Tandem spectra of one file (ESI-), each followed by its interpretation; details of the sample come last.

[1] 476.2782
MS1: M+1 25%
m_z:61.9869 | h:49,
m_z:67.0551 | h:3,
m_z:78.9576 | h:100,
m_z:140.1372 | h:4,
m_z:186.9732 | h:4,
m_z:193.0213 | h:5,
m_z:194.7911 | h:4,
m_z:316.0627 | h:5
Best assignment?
Tentative composition C23H43NO7P-. Observed at 405 s. Energy setting: 60.

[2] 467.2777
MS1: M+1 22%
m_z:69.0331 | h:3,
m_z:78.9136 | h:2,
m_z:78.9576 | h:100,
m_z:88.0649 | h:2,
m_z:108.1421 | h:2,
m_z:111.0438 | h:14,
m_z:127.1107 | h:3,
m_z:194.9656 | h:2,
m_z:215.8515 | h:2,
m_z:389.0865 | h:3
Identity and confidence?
Tentative composition C22H44O8P-. This scan alone may not settle the call. Observed at 411 s. Energy setting: 60.

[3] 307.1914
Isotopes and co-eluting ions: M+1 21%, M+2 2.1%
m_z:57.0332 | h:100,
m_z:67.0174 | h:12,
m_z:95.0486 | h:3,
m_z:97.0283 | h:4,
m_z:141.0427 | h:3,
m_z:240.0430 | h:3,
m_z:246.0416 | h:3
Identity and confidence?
Tentative composition C18H27O4-. Another ion of the same compound would help confirm this. Observed at 407 s. Energy setting: 60.

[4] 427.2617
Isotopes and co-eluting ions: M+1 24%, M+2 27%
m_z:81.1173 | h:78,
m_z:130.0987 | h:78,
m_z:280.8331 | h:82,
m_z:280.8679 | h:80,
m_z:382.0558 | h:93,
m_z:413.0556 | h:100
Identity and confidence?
Tentative composition C24H40ClO4-. Another ion of the same compound would help confirm this. Much of the strong signal is not assigned to this ion. Observed at 409 s. Energy setting: 60.

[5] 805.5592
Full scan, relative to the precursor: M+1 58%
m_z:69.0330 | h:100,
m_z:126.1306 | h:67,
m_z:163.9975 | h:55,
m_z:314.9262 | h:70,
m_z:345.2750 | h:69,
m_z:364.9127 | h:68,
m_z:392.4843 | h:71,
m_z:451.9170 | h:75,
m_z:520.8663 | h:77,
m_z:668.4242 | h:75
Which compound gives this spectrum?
Tentative composition C48H78NaO8-. Another ion of the same compound would help confirm this. Much of the strong signal is not assigned to this ion. Observed at 409 s. Energy setting: 60.

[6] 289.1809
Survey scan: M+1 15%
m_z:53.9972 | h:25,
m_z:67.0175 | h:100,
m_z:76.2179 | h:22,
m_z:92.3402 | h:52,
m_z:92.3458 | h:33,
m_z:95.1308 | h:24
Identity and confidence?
Tentative composition C18H25O3-. This scan alone may not settle the call. Much of the strong signal is not assigned to this ion. Observed at 409 s. Energy setting: 60.

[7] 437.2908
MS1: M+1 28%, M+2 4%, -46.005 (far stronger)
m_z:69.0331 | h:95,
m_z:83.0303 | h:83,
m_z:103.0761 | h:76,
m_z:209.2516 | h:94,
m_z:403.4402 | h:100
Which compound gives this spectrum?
Tentative composition C25H41O6-. Another ion of the same compound would help confirm this. Much of the strong signal is not assigned to this ion. Observed at 407 s. Energy setting: 60.

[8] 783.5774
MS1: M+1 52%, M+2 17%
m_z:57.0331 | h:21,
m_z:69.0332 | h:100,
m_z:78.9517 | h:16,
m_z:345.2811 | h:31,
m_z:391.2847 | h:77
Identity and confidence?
The ion is C48H79O8-. Another ion of the same compound would help confirm this. Observed at 407 s. Energy setting: 60.

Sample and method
Species: Rattus norvegicus
Acquired on: Thermo Q Exactive Orbitrap
Preparation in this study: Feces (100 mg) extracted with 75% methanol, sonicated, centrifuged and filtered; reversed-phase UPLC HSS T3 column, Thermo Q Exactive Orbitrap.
This injection: material: feces; health: healthy control; treatment: normal saline (control); duration: 2 weeks; concentration: 0.90%
Data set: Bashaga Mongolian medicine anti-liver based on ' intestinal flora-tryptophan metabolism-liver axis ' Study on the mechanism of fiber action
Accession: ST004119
